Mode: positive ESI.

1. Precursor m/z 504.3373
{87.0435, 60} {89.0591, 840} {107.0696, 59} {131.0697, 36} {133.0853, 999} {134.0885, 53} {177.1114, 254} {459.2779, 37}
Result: [M+NH4]+ of C22H46O11; best candidate, uncertain: CCOCCOCCOCCOCCOCCOCCOCCOCCOCCOCCO. Likely class: Organooxygen compounds. tR 220 s.
Ranked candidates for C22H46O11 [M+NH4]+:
0.64 CCOCCOCCOCCOCCOCCOCCOCCOCCOCCOCCO
0.03 OCCOCCOCCOCCOCCCCOCCOCCOCCOCCOCCO
0.33 something else
Peaks:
87.0435 C4H7O2+
89.0591 C4H9O2+
107.0696 C4H11O3+
133.0853 C6H13O3+
177.1114 C8H17O4+

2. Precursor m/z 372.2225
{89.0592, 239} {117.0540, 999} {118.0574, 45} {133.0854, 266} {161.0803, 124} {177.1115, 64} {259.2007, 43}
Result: Likely COC(=O)COCCOCCOCCOCCOCCOCCO (C15H30O9, [M+NH4]+). Likely class: Carboxylic acids and derivatives. tR 221 s.
Ranked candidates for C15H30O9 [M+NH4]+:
0.73 COC(=O)COCCOCCOCCOCCOCCOCCO
0.05 O=C(O)CCOCCOCCOCCOCCOCCOCCO
0.22 something else
Peaks:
89.0592 C4H9O2+ (piece *CCOCCO)
117.0540 C5H9O3+
133.0854 C6H13O3+ (piece *CCOCCOCCO)
161.0803 C7H13O4+
177.1115 C8H17O4+ (piece *CCOCCOCCOCCO)

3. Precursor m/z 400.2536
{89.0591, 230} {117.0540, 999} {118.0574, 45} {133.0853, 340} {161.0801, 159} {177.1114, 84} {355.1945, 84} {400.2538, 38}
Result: C17H38NO9+; most likely C17H34O9 as [M+NH4]+. No structure assigned. Likely class: Carboxylic acids and derivatives. tR 221 s.
Ranked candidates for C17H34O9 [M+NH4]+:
0.50 CCOCCOCCOCCOCCOCCOCCOCC(=O)OC
0.14 CCOC(=O)CCOCCOCCOCCOCCOCCOCCO
0.36 something else
Peaks:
89.0591 C4H9O2+
117.0540 C5H9O3+
133.0853 C6H13O3+
161.0801 C7H13O4+
177.1114 C8H17O4+
355.1945 C15H31O9+
400.2538 C17H38NO9+ (precursor)

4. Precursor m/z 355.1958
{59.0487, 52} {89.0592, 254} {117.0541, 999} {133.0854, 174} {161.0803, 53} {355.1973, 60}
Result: [M+H]+ of C15H30O9; best candidate, uncertain: COC(=O)COCCOCCOCCOCCOCCOCCO. Likely class: Carboxylic acids and derivatives. tR 221 s.
Ranked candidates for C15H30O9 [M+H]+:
0.62 COC(=O)COCCOCCOCCOCCOCCOCCO
0.38 something else
Peaks:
59.0487 C3H7O+
89.0592 C4H9O2+
117.0541 C5H9O3+
133.0854 C6H13O3+
161.0803 C7H13O4+
355.1973 C15H31O9+ (precursor)

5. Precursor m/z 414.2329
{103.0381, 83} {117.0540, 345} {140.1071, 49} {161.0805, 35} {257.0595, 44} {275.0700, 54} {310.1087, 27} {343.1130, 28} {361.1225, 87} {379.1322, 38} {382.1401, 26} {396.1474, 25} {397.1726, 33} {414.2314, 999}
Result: C17H36NO10+; most likely C17H32O10 as [M+NH4]+. No structure assigned. Likely class: Carboxylic acids and derivatives. A better scan would help confirm this. tR 225 s.
Ranked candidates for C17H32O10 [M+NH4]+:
0.16 COC(=O)CCOCCOCCOCCOCCOCCOCC(=O)OC
0.07 COC(=O)CCOCCOCCOCCOCCOCCOCCC(=O)O
0.07 CCOC(=O)COCCOCCOCCOCCOCCOCC(=O)OC (in silico)
0.70 something else
Peaks:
103.0381 C4H7O3+
117.0540 C5H9O3+
161.0805 C7H13O4+
414.2314 C17H36NO10+ (precursor)

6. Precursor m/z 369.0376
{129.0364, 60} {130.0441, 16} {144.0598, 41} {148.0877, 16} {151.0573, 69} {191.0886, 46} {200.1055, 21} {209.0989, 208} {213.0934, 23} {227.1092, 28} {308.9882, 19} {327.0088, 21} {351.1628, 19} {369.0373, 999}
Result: Candidate ion formulas, none certain: C16H18O4PS2+, score 0.31; C17H18ClO3S2+, score 0.12. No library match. tR 229 s.

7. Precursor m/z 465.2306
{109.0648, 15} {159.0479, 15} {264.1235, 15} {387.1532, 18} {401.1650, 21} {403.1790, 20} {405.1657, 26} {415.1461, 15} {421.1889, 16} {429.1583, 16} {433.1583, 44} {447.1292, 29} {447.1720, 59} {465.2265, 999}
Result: Ion formula probably C19H38NaO11+. Another ion of the same compound would help confirm this. tR 233 s.

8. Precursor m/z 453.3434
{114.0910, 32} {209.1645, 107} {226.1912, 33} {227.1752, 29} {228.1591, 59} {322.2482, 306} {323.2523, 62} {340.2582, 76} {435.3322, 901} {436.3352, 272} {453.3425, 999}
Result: [M+H]+ of C24H44N4O4; best candidate, uncertain: O=C1CCCCCNC(=O)CCCCCNC(=O)CCCCCNC(=O)CCCCCN1. Likely class: Lactams. tR 235 s.
Ranked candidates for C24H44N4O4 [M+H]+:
0.65 O=C1CCCCCNC(=O)CCCCCNC(=O)CCCCCNC(=O)CCCCCN1
0.35 something else
Peaks:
209.1645 C12H21N2O+
228.1591 C12H22NO3+
322.2482 C18H32N3O2+
340.2582 C18H34N3O3+
435.3322 C24H43N4O3+
453.3425 C24H45N4O4+ (precursor)

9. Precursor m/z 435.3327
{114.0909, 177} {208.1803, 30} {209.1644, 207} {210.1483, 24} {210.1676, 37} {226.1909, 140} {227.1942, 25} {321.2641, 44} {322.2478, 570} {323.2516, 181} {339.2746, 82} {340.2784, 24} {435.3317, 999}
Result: Ion formula probably C24H43N4O3+. tR 236 s.
Peaks:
114.0909 C6H12NO+
208.1803 C12H22N3+
209.1644 C12H21N2O+
210.1483 C12H20NO2+
226.1909 C12H24N3O+
321.2641 C18H33N4O+
322.2478 C18H32N3O2+
339.2746 C18H35N4O2+
435.3317 C24H43N4O3+ (precursor)

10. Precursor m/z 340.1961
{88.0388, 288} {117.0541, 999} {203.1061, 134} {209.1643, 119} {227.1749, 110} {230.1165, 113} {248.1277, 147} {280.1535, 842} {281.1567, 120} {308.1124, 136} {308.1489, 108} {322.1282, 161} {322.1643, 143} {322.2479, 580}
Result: Ion formula probably C14H30NO8+. tR 238 s.

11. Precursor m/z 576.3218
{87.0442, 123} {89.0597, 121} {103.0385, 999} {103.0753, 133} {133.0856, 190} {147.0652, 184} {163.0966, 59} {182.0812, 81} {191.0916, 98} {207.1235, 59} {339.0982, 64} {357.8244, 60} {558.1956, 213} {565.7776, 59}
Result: C24H50NO14+; most likely C24H46O14 as [M+NH4]+. No structure assigned. Likely class: Carboxylic acids and derivatives. tR 239 s.
Ranked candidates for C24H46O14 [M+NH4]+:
0.27 COC(=O)CCOCCOCCOCCOCCOCCOCCOCCOCCOCCOCC(=O)O
0.14 O=CCOCCOCCOCCOCCOCCOCCOCCOCCOCCOCCOCC(=O)O
0.14 CC(=O)OCCOCCOCCOCCOCCOCCOCCOCCOCCOCCOCC(=O)O
0.04 COC(=O)COCCOCCOCCOCCOCCOCCOCCOCCOCCOCC(=O)OC
0.41 something else
Peaks:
87.0442 C4H7O2+
89.0597 C4H9O2+
103.0385 C4H7O3+
103.0753 C5H11O2+
133.0856 C6H13O3+
147.0652 C6H11O4+
163.0966 C7H15O4+
182.0812 C9H12NO3+

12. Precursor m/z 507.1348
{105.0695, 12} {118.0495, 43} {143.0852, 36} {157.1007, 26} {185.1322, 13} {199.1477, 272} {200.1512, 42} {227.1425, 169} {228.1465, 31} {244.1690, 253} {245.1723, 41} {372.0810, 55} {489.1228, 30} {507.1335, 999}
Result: Neutral losses: H2O to 489.1228. Small ions: 157.1007 C12H13+, 143.0852 C11H11+, 118.0495 C4H8NO3+. Formula: undetermined. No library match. tR 240 s.

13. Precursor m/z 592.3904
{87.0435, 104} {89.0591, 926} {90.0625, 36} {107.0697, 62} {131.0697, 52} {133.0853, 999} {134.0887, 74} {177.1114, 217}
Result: C26H58NO13+; most likely C26H54O13 as [M+NH4]+. No structure assigned. Likely class: Organooxygen compounds. tR 241 s.
Ranked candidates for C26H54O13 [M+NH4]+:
0.43 CCOCCOCCOCCOCCOCCOCCOCCOCCOCCOCCOCCOCCO
0.05 OCCOCCOCCOCCOCCOCCCCOCCOCCOCCOCCOCCOCCO
0.52 something else
Peaks:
87.0435 C4H7O2+
89.0591 C4H9O2+
107.0697 C4H11O3+
131.0697 C6H11O3+
133.0853 C6H13O3+
177.1114 C8H17O4+

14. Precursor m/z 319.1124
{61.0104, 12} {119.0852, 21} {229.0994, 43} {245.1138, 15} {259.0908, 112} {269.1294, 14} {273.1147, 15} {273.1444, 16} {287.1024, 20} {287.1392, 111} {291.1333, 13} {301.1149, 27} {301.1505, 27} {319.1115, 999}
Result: Neutral losses: C2H4O2 to 259.0908. Small ions: 119.0852 C9H11+. Formula: undetermined. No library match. tR 243 s.

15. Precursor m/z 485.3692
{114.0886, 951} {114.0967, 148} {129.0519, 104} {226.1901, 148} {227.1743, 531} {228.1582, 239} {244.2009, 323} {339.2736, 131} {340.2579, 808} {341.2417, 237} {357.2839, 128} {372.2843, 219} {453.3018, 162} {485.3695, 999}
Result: C25H49N4O5+; most likely C25H48N4O5 as [M+H]+. No structure assigned. tR 246 s.
Peaks:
226.1901 C12H24N3O+
227.1743 C12H23N2O2+
228.1582 C12H22NO3+
244.2009 C12H26N3O2+
339.2736 C18H35N4O2+
340.2579 C18H34N3O3+
341.2417 C18H33N2O4+
357.2839 C18H37N4O3+
372.2843 C19H38N3O4+
485.3695 C25H49N4O5+ (precursor)

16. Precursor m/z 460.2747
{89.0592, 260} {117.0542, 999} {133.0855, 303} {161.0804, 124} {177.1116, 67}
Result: Likely COC(=O)COCCOCCOCCOCCOCCOCCOCCOCCO (C19H38O11, [M+NH4]+). Likely class: Carboxylic acids and derivatives. tR 247 s.
Ranked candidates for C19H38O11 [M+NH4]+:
0.74 COC(=O)COCCOCCOCCOCCOCCOCCOCCOCCO
0.05 O=C(O)CCOCCOCCOCCOCCOCCOCCOCCOCCO
0.21 something else
Peaks:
89.0592 C4H9O2+ (piece *CCOCCO)
117.0542 C5H9O3+
133.0855 C6H13O3+ (piece *CCOCCOCCO)
161.0804 C7H13O4+
177.1116 C8H17O4+ (piece *CCOCCOCCOCCO)

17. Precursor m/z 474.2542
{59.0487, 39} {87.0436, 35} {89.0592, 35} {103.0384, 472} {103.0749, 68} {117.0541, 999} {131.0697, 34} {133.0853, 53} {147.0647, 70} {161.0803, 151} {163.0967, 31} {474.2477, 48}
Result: Likely COC(=O)COCCOCCOCCOCCOCCOCCOCCOCC(=O)O (C19H36O12, [M+NH4]+). Likely class: Carboxylic acids and derivatives. tR 251 s.
Ranked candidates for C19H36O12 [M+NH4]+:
0.72 COC(=O)COCCOCCOCCOCCOCCOCCOCCOCC(=O)O
0.28 something else
Peaks:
103.0384 C4H7O3+
103.0749 C5H11O2+
117.0541 C5H9O3+ (piece *CCOCC(=O)OC)
133.0853 C6H13O3+
147.0647 C6H11O4+
161.0803 C7H13O4+ (piece *CCOCCOCC(=O)OC)
474.2477 C19H40NO12+ (precursor)

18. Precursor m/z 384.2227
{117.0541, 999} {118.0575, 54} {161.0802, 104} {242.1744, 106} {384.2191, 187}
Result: [M+NH4]+ of C16H30O9; best candidate, uncertain: CCOC(=O)CCOCCOCCOCCOCCOCC(=O)OC. Likely class: Carboxylic acids and derivatives. tR 256 s.
Ranked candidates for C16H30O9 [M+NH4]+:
0.65 CCOC(=O)CCOCCOCCOCCOCCOCC(=O)OC
0.35 something else
Peaks:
117.0541 C5H9O3+
161.0802 C7H13O4+
242.1744 C13H24NO3+
384.2191 C16H34NO9+ (precursor)

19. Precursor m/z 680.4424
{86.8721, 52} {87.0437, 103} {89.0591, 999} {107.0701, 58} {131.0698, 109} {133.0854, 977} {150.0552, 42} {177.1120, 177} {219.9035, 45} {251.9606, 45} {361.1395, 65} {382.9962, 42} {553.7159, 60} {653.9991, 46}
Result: [M+NH4]+ of C30H62O15; a weak lead is OCCOCCOCCOCCOCCOCCOCCCCOCCOCCOCCOCCOCCOCCOCCO or something close to it. Likely class: Organooxygen compounds. tR 258 s.
Ranked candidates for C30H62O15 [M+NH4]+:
0.30 CCOCCOCCOCCOCCOCCOCCOCCOCCOCCOCCOCCOCCOCCOCCO
0.17 OCCOCCOCCOCCOCCOCCOCCCCOCCOCCOCCOCCOCCOCCOCCO
0.53 something else
Peaks:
87.0437 C4H7O2+
89.0591 C4H9O2+
107.0701 C4H11O3+
131.0698 C6H11O3+
133.0854 C6H13O3+
150.0552 C8H8NO2+
177.1120 C8H17O4+

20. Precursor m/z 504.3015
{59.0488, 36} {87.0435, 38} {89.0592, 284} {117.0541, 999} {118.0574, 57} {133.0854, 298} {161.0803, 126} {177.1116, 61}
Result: Likely COC(=O)COCCOCCOCCOCCOCCOCCOCCOCCOCCO (C21H42O12, [M+NH4]+). Likely class: Carboxylic acids and derivatives. tR 259 s.
Ranked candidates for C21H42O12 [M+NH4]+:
0.79 COC(=O)COCCOCCOCCOCCOCCOCCOCCOCCOCCO
0.21 something else
Peaks:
89.0592 C4H9O2+ (piece *CCOCCO)
117.0541 C5H9O3+
133.0854 C6H13O3+ (piece *CCOCCOCCO)
161.0803 C7H13O4+
177.1116 C8H17O4+ (piece *CCOCCOCCOCCO)

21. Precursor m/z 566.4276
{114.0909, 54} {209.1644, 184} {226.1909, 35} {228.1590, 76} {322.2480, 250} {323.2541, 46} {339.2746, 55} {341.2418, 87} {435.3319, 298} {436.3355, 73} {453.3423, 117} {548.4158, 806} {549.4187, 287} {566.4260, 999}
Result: C30H56N5O5+; most likely C30H55N5O5 as [M+H]+. No structure assigned. tR 260 s.
Ranked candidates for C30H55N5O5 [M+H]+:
0.45 O=C1CCCCCNC(=O)CCCCCNC(=O)CCCCCNC(=O)CCCCCNC(=O)CCCCCN1
0.55 something else
Peaks:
114.0909 C6H12NO+
209.1644 C12H21N2O+
226.1909 C12H24N3O+
228.1590 C12H22NO3+
322.2480 C18H32N3O2+
339.2746 C18H35N4O2+
341.2418 C18H33N2O4+
435.3319 C24H43N4O3+
453.3423 C24H45N4O4+
548.4158 C30H54N5O4+
566.4260 C30H56N5O5+ (precursor)

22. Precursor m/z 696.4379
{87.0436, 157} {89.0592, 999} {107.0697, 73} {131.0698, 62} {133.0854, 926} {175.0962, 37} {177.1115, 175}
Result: Likely HO-PEG15-OH, OCCOCCOCCOCCOCCOCCOCCOCCOCCOCCOCCOCCOCCOCCOCCO (C30H62O16, [M+NH4]+). Likely class: Organooxygen compounds. tR 265 s.
Ranked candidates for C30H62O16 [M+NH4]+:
0.89 HO-PEG15-OH, OCCOCCOCCOCCOCCOCCOCCOCCOCCOCCOCCOCCOCCOCCOCCO
0.11 something else
Peaks:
87.0436 C4H7O2+
89.0592 C4H9O2+ (piece *CCOCCO)
107.0697 C4H11O3+ (piece *OCCOCCO)
131.0698 C6H11O3+
133.0854 C6H13O3+ (piece *CCOCCOCCO)
177.1115 C8H17O4+ (piece *CCOCCOCCOCCO)

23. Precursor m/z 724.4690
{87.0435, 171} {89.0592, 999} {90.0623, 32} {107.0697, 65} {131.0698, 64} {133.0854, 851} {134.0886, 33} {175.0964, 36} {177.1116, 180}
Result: Ion formula probably C32H70NO16+. tR 266 s.
Ranked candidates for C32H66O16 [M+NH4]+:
0.11 OCCOCCOCCOCCOCCOCCOCCOCCCCOCCOCCOCCOCCOCCOCCOCCO (in silico)
0.04 CCOCCOCCOCCOCCOCCOCCOCCOCCOCCOCCOCCOCCOCCOCCOCCO
0.85 something else
Peaks:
87.0435 C4H7O2+
89.0592 C4H9O2+
107.0697 C4H11O3+
131.0698 C6H11O3+
133.0854 C6H13O3+
177.1116 C8H17O4+

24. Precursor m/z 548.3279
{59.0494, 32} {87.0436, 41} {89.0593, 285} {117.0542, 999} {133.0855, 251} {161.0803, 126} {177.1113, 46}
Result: Likely COC(=O)COCCOCCOCCOCCOCCOCCOCCOCCOCCOCCO (C23H46O13, [M+NH4]+). Likely class: Carboxylic acids and derivatives. tR 269 s.
Ranked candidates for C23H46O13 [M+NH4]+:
0.72 COC(=O)COCCOCCOCCOCCOCCOCCOCCOCCOCCOCCO
0.04 O=C(O)CCOCCOCCOCCOCCOCCOCCOCCOCCOCCOCCO
0.24 something else
Peaks:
87.0436 C4H7O2+
89.0593 C4H9O2+ (piece *CCOCCO)
117.0542 C5H9O3+
133.0855 C6H13O3+ (piece *CCOCCOCCO)
161.0803 C7H13O4+
177.1113 C8H17O4+ (piece *CCOCCOCCOCCO)

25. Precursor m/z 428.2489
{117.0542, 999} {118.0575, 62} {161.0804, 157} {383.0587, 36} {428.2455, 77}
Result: [M+NH4]+ of C18H34O10; best candidate, uncertain: CCOC(=O)CCOCCOCCOCCOCCOCCOCC(=O)OC. tR 271 s.
Ranked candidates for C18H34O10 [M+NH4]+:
0.51 CCOC(=O)CCOCCOCCOCCOCCOCCOCC(=O)OC
0.49 something else
Peaks:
117.0542 C5H9O3+
161.0804 C7H13O4+
428.2455 C18H38NO10+ (precursor)

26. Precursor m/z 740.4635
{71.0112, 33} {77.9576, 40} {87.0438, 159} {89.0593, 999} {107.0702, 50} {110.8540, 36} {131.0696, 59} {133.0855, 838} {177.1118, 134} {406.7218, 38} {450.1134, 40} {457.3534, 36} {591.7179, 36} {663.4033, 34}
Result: Likely HO-PEG16-OH, OCCOCCOCCOCCOCCOCCOCCOCCOCCOCCOCCOCCOCCOCCOCCOCCO (C32H66O17, [M+NH4]+). Likely class: Organooxygen compounds. tR 272 s.
Ranked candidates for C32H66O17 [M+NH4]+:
0.81 HO-PEG16-OH, OCCOCCOCCOCCOCCOCCOCCOCCOCCOCCOCCOCCOCCOCCOCCOCCO
0.19 something else
Peaks:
87.0438 C4H7O2+
89.0593 C4H9O2+ (piece *CCOCCO)
107.0702 C4H11O3+ (piece *OCCOCCO)
131.0696 C6H11O3+
133.0855 C6H13O3+ (piece *CCOCCOCCO)
177.1118 C8H17O4+ (piece *CCOCCOCCOCCO)

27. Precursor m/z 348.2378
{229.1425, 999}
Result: C17H34NO6+; most likely C17H30O6 as [M+NH4]+. No structure assigned. A better scan would help confirm this. tR 274 s.
Ranked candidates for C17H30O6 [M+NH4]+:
0.11 (3-butanoyloxy-2-pentanoyloxypropyl) pentanoate, CCCCC(=O)OCC(COC(=O)CCC)OC(=O)CCCC
0.89 something else
Peaks:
229.1425 C12H21O4+

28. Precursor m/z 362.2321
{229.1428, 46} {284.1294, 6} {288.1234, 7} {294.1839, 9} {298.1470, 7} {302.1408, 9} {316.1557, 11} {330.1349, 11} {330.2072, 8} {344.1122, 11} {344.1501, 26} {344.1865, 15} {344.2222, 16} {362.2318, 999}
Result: Ion formula probably C21H32NO4+. tR 276 s.

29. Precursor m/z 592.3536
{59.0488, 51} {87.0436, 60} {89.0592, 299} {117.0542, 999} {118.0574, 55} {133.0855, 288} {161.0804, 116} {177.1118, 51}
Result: Likely COC(=O)COCCOCCOCCOCCOCCOCCOCCOCCOCCOCCOCCO (C25H50O14, [M+NH4]+). Likely class: Carboxylic acids and derivatives. tR 276 s.
Ranked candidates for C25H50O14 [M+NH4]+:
0.74 COC(=O)COCCOCCOCCOCCOCCOCCOCCOCCOCCOCCOCCO
0.26 something else
Peaks:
59.0488 C3H7O+
87.0436 C4H7O2+
89.0592 C4H9O2+ (piece *CCOCCO)
117.0542 C5H9O3+
133.0855 C6H13O3+ (piece *CCOCCOCCO)
161.0804 C7H13O4+
177.1118 C8H17O4+ (piece *CCOCCOCCOCCO)

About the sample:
Source given for the study: environmental samples
Acquired on: LTQ Orbitrap Elite
Method: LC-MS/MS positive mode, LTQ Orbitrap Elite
Setting: pier ocean water
Material: seawater or river water
Latitude and longitude as deposited: 32.87 N, 117.26 W
Extract: PPL solid-phase extraction
Title: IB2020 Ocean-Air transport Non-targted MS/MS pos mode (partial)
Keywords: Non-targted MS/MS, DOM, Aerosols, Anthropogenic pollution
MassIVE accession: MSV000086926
